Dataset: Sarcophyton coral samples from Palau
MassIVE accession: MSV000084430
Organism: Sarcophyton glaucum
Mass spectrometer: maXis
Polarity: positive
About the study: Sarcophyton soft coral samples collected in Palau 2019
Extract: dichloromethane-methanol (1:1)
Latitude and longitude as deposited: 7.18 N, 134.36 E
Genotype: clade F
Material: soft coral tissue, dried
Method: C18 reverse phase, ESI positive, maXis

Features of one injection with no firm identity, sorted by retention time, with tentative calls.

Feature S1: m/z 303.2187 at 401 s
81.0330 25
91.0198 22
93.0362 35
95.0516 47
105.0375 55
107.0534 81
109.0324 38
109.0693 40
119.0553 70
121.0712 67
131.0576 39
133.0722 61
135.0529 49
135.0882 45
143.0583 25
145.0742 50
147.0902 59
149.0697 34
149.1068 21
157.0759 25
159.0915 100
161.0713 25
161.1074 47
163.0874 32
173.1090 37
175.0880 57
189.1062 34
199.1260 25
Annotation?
Low-mass fragments fit 161.1074 C10H13N2+, 159.0915 C10H11N2+, 157.0759 C10H9N2+, 149.1068 C9H13N2+. No confident formula. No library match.

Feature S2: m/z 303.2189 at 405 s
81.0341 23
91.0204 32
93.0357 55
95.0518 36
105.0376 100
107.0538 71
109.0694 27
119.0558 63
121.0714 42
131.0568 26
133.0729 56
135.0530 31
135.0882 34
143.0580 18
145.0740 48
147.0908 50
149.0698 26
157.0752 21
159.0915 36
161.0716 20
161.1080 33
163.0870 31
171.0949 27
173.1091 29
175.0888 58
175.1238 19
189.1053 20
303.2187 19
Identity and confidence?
Low-mass fragments fit 159.0915 C10H11N2+. No confident formula. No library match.

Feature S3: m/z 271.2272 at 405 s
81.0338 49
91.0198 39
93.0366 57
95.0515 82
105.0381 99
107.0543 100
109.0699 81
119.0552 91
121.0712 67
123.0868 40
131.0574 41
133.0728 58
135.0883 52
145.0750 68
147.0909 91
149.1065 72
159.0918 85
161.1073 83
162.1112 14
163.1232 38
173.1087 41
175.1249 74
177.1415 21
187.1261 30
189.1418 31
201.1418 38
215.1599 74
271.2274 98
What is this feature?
No confident formula. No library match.

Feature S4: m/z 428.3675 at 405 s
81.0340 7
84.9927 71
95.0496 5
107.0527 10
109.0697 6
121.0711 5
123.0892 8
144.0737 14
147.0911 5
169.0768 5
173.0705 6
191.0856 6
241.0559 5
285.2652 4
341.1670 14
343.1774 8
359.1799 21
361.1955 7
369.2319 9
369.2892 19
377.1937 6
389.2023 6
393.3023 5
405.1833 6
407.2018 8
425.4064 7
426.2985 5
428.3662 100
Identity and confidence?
Low-mass fragments fit 147.0911 C9H11N2+, 95.0496 C6H7O+, 81.0340 C5H5O+. No confident formula. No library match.

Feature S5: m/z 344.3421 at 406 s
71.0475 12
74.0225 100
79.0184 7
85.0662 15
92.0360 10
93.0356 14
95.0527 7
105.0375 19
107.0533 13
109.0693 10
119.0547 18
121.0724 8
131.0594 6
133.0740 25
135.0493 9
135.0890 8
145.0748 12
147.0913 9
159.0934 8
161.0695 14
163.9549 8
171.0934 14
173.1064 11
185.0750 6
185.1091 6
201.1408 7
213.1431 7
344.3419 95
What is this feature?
Low-mass fragments fit 79.0184 C5H3O+. No confident formula. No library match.

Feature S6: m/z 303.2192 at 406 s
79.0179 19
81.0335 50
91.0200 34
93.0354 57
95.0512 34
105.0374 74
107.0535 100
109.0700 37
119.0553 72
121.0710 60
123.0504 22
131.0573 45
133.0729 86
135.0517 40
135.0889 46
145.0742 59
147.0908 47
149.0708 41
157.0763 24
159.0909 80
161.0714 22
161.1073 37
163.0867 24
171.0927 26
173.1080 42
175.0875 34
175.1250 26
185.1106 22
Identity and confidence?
Low-mass fragments fit 161.1073 C10H13N2+, 157.0763 C10H9N2+, 81.0335 C5H5O+, 79.0179 C5H3O+. No confident formula. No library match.

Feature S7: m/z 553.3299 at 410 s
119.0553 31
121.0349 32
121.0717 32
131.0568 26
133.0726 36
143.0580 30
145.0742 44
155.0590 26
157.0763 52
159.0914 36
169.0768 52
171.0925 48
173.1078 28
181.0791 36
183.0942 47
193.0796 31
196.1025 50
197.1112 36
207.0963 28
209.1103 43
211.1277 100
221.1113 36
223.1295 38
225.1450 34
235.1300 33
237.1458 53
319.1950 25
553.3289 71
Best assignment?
Low-mass fragments fit 173.1078 C11H13N2+, 159.0914 C10H11N2+, 157.0763 C10H9N2+. No confident formula. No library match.

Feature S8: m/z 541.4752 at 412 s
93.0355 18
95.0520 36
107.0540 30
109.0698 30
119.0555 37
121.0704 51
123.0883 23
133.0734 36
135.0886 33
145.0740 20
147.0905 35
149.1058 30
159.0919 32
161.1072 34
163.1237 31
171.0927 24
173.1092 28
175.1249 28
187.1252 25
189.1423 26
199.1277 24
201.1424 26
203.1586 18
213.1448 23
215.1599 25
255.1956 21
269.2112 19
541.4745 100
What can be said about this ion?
Low-mass fragments fit 161.1072 C10H13N2+, 159.0919 C10H11N2+. No confident formula. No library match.

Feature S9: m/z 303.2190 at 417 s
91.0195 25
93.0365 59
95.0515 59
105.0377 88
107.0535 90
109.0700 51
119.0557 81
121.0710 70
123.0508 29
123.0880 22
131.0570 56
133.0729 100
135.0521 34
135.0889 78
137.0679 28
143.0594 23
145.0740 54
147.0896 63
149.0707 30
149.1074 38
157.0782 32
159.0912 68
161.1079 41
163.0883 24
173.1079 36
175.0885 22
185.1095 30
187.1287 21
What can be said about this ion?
Low-mass fragments fit 173.1079 C11H13N2+, 161.1079 C10H13N2+, 159.0912 C10H11N2+, 149.1074 C9H13N2+. No confident formula. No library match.

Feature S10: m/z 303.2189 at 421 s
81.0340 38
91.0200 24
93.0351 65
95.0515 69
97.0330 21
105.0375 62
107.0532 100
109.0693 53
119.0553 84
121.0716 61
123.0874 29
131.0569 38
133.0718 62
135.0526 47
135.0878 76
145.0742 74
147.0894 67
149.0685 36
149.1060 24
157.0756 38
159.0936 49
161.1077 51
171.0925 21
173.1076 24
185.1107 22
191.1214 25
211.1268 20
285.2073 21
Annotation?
Mass differences fit H2O to 285.2073. Low-mass fragments fit 173.1076 C11H13N2+, 161.1077 C10H13N2+, 157.0756 C10H9N2+, 81.0340 C5H5O+. No confident formula. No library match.

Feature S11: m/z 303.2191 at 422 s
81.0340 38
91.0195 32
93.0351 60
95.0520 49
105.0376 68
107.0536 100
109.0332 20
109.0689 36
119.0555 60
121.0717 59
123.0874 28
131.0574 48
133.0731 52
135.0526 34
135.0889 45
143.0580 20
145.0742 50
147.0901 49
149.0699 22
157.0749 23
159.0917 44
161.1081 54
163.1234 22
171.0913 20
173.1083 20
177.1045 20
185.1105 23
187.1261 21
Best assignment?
Low-mass fragments fit 171.0913 C11H11N2+, 163.1234 C10H15N2+, 159.0917 C10H11N2+, 81.0340 C5H5O+. No confident formula. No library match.

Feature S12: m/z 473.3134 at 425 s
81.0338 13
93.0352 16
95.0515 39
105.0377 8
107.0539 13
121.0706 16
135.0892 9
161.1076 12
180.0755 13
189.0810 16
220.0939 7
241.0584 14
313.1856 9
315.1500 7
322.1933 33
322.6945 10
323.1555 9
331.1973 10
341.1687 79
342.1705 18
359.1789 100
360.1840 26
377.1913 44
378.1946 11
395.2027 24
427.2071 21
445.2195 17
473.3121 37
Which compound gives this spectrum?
Low-mass fragments fit 161.1076 C10H13N2+, 81.0338 C5H5O+. No confident formula. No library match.

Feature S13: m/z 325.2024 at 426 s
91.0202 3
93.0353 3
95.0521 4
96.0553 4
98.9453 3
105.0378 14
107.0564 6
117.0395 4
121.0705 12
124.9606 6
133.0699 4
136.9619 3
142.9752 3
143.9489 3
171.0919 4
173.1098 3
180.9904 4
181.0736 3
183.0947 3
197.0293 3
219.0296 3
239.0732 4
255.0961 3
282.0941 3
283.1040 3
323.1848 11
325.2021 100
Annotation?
Low-mass fragments fit 171.0919 C11H11N2+, 96.0553 C4H6N3+. No confident formula. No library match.

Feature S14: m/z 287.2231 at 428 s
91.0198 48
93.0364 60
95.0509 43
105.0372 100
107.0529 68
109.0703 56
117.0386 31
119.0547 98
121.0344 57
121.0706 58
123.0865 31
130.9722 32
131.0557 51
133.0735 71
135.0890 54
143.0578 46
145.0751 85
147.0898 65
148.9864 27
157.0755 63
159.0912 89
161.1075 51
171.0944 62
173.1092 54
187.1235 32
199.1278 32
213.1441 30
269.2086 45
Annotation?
Low-mass fragments fit 161.1075 C10H13N2+, 159.0912 C10H11N2+, 157.0755 C10H9N2+. No confident formula. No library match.

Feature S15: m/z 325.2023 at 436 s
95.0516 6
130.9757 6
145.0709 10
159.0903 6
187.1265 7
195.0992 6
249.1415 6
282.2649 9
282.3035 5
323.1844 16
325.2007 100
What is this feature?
Best ion formula, uncertain: C18H29O5+. May be an in-source fragment.

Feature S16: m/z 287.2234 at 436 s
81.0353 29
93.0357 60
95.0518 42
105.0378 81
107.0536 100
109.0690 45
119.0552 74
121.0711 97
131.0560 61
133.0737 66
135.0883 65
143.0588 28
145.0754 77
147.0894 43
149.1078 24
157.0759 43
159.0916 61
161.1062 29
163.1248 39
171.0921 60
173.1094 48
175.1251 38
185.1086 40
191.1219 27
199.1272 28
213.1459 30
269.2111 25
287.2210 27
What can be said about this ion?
Mass differences fit H2O to 269.2111. Low-mass fragments fit 171.0921 C11H11N2+, 159.0916 C10H11N2+, 157.0759 C10H9N2+, 149.1078 C9H13N2+. No confident formula. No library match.

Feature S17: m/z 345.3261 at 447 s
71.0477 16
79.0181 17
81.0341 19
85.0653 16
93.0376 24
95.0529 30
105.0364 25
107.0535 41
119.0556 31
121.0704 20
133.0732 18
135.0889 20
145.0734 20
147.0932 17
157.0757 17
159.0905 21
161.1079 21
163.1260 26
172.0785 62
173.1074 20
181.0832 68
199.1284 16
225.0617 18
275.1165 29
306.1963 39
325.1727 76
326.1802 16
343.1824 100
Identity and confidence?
Low-mass fragments fit 161.1079 C10H13N2+, 85.0653 C5H9O+, 79.0181 C5H3O+. No confident formula. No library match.

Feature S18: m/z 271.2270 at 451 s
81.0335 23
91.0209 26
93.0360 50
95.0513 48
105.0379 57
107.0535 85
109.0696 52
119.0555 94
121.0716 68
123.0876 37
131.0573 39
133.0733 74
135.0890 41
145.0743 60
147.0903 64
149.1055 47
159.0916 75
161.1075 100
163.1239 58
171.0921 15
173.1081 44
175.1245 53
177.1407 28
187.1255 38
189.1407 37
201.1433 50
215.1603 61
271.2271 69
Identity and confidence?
No confident formula. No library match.

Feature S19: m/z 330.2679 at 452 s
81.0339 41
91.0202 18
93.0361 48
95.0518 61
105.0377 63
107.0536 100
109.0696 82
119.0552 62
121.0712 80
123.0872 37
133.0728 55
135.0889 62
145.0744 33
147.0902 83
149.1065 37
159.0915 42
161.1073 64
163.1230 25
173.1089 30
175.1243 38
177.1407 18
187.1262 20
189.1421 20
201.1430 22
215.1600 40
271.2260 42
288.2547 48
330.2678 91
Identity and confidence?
Low-mass fragments fit 81.0339 C5H5O+. No confident formula. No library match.
